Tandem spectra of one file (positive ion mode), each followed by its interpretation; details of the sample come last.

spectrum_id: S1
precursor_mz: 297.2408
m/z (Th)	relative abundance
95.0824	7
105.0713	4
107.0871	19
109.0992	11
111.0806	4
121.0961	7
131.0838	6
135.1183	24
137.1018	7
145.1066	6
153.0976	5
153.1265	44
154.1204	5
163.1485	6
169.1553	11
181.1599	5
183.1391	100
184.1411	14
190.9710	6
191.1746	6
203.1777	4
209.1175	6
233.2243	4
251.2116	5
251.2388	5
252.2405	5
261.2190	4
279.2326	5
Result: Best ion formula, uncertain: C18H33O3+. A better scan would help confirm this. tR 6.5 min.

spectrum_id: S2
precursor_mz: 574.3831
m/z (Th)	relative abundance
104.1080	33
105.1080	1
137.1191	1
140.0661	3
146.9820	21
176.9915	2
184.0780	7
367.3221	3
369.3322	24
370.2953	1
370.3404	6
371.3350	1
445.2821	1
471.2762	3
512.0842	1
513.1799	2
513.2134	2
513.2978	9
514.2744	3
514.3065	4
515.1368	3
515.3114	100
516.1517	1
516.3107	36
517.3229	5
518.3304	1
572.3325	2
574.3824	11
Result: Tentatively the lipid LPC 20:0 (C28H58NO7P, [M+Na]+). A better scan would help confirm this. Estimated probability 0.60. tR 6.6 min.
Peak assignments: 146.9820 C2H5NaO4P+ | 515.3114 C25H49NaO7P+ (C3H9N lost) | 517.3229 C25H51NaO7P+ (C3H7N lost) | 574.3824 precursor

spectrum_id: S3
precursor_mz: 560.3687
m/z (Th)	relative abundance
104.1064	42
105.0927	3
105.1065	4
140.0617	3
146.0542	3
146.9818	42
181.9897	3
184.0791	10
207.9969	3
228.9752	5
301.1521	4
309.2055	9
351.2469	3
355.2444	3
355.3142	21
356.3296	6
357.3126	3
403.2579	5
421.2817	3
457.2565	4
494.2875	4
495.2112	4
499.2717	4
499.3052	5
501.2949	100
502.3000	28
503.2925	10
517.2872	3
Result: Tentatively the lipid LPC 19:0 (C27H56NO7P, [M+Na]+). Estimated probability 0.54. tR 6.7 min.
Peak assignments: 104.1064 C5H14NO+ | 146.9818 C2H5NaO4P+ | 501.2949 C24H47NaO7P+ (C3H9N lost)

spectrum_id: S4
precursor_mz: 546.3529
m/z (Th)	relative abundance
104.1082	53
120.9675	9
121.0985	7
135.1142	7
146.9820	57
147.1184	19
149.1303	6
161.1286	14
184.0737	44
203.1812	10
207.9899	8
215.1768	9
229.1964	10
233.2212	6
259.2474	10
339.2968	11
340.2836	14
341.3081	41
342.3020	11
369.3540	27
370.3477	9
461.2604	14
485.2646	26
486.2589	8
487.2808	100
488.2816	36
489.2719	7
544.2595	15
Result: Probably LPC 18:0, C26H54NO7P, as [M+Na]+. A better scan would help confirm this. Estimated probability 0.72. tR 6.7 min.
Peak assignments: 120.9675 C2H2O4P+ | 146.9820 C2H5NaO4P+ | 341.3081 C24H39N+• | 461.2604 C21H43NaO7P+ (C5H11N lost) | 487.2808 C23H45NaO7P+ (C3H9N lost)

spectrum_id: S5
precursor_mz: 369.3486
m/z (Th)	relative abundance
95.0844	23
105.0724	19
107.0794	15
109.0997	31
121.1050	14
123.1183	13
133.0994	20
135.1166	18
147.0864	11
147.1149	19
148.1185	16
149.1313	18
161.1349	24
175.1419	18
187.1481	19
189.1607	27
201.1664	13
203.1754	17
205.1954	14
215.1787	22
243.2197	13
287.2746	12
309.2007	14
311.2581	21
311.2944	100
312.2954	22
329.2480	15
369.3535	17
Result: Ion formula C27H45+; adduct and structure open. A better scan would help confirm this. Some main peaks are unassigned, so the spectrum may be mixed. tR 6.8 min.

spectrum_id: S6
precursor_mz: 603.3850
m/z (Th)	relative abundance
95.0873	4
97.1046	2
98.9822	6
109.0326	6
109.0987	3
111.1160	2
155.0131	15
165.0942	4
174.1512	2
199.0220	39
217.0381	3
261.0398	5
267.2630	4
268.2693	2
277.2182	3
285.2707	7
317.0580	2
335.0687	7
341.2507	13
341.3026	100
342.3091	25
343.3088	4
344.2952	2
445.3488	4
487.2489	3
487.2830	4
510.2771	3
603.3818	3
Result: Best ion formula, uncertain: C33H56NaO8+. Estimated probability 0.55. tR 6.8 min.
Peak assignments: 341.3026 C21H41O3+ | 445.3488 C25H49O6+ | 603.3818 precursor

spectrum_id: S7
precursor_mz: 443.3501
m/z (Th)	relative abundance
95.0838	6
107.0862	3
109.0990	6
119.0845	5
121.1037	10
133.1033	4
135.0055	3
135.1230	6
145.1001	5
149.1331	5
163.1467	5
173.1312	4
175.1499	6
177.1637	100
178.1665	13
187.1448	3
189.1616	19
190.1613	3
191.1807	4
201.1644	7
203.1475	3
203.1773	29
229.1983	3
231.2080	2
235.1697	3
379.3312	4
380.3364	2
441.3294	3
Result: Likely formula C29H46O3 ([M+H]+, ion C29H47O3+). A better scan would help confirm this. Estimated probability 0.80. tR 6.9 min.
Peak assignments: 119.0845 C9H11+ | 145.1001 C11H13+ | 149.1331 C11H17+ | 163.1467 C12H19+ | 173.1312 C13H17+ | 177.1637 C13H21+ | 201.1644 C15H21+

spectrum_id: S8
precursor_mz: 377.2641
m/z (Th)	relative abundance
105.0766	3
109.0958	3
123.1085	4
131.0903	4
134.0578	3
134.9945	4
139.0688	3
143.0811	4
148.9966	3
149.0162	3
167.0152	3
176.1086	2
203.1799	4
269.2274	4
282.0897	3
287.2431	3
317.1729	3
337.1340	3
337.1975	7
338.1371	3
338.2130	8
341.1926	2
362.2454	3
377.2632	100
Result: Ion formula C21H38NaO4+; adduct and structure open. This ion alone may not settle the call. tR 6.9 min.

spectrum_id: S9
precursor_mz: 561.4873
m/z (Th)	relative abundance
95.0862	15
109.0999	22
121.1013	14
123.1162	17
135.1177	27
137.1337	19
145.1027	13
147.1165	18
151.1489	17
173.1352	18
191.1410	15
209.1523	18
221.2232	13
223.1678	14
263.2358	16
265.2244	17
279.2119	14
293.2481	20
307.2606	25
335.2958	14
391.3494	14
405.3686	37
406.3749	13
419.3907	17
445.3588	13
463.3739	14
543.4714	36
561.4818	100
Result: Small ions: 147.1165 C11H15+, 123.1162 C9H15+, 121.1013 C9H13+, 95.0862 C7H11+. tR 7.3 min.

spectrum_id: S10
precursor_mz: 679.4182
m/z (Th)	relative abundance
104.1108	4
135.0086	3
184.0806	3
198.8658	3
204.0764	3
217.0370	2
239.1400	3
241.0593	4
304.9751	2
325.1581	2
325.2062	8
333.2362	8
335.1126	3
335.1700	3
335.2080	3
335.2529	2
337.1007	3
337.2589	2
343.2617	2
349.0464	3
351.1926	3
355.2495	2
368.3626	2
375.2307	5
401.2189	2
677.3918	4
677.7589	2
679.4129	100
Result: Best ion formula, uncertain: C39H60NaO8+. A better scan would help confirm this. tR 7.4 min.

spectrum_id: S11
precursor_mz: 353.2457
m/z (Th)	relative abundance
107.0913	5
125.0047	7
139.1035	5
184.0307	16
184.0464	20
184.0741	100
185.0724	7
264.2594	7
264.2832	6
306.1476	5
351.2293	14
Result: Candidate ion formulas, none certain: C16H37N2O4S+ (score 0.25, explains 63%). tR 7.5 min.

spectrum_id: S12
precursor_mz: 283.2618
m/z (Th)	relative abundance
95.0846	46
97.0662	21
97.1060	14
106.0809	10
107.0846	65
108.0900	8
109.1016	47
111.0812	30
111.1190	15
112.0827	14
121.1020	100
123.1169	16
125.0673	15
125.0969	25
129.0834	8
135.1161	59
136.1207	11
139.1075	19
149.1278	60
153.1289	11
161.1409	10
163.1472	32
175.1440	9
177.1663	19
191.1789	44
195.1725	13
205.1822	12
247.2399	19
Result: Ion formula C18H35O2+; adduct and structure open. A better scan would help confirm this. tR 7.6 min.

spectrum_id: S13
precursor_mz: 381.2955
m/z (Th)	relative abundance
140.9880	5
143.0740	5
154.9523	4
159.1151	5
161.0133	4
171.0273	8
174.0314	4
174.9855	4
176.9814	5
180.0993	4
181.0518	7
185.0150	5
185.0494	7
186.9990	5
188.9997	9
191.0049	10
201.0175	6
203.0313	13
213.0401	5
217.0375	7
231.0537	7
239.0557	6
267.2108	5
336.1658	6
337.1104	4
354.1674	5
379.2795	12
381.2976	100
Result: Ion formula C21H42NaO4+; adduct and structure open. This ion alone may not settle the call. tR 7.6 min.

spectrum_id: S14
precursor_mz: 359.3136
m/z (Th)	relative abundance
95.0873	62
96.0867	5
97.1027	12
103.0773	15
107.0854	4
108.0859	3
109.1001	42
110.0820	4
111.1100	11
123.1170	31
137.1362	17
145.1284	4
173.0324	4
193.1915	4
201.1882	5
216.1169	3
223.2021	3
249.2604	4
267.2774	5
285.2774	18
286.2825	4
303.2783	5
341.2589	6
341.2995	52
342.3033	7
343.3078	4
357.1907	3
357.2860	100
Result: Ion formula C21H43O4+; adduct and structure open. A better scan would help confirm this. Some main peaks are unassigned, so the spectrum may be mixed. tR 7.7 min.

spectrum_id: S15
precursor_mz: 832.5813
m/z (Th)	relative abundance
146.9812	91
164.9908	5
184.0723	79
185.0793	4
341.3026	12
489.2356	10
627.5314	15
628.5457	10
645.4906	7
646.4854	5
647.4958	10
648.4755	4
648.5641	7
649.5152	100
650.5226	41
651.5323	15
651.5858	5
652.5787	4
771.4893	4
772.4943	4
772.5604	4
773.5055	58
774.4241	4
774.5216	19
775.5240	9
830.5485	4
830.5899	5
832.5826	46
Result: Best ion formula, uncertain: C46H84NNaO8P+. Estimated probability 0.61. tR 8.0 min.
Peak assignments: 146.9812 C2H5NaO4P+ | 341.3026 C21H41O3+ | 489.2356 C25H39NaO6P+ | 773.5055 C43H75NaO8P+ (C3H9N lost) | 832.5826 precursor

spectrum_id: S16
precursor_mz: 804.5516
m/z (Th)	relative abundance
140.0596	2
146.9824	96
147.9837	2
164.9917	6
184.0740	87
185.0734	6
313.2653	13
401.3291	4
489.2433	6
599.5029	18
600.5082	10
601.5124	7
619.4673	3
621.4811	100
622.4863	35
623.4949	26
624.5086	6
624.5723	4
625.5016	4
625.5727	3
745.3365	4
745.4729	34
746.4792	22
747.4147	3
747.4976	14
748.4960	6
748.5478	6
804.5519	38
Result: Tentatively the lipid PC 36:4 (C44H80NO8P, [M+Na]+). Estimated probability 0.59. tR 8.0 min.
Peak assignments: 146.9824 C2H5NaO4P+ | 164.9917 C2H7NaO5P+ | 745.4729 C41H71NaO8P+ (C3H9N lost) | 746.4792 C41H72NaO8P+• | 804.5519 precursor

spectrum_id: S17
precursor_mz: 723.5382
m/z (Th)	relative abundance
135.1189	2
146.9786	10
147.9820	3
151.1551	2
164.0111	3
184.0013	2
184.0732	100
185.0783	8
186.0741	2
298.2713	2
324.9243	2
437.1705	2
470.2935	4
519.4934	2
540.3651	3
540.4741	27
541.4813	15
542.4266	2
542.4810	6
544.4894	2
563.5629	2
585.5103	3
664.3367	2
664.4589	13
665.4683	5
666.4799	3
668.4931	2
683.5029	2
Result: Ion formula C39H77N2NaO6P+; adduct and structure open. A better scan would help confirm this. Estimated probability 0.94. tR 8.1 min.

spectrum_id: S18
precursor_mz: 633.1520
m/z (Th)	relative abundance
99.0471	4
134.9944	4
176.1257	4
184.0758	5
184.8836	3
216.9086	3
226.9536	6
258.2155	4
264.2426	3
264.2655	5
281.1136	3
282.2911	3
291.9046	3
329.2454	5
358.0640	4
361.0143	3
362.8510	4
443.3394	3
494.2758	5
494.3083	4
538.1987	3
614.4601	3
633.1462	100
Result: Likely siloxane background ion. A better scan would help confirm this. Estimated probability 0.72. tR 8.2 min.

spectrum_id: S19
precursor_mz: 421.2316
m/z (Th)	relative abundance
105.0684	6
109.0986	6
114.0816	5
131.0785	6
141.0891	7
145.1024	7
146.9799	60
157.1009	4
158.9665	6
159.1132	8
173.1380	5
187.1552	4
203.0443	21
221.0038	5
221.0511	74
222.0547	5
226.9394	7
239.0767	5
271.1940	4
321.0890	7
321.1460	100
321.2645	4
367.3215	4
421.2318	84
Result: Ion formula C18H39NaO7P+; adduct and structure open. A better scan would help confirm this. tR 8.2 min.

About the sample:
Source given for the study: animalia
Acquired on: maXis
Preparation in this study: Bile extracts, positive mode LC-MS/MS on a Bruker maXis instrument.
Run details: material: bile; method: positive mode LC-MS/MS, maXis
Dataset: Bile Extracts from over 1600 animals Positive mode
Keywords: Bile Acids, Animals, Bile Salts
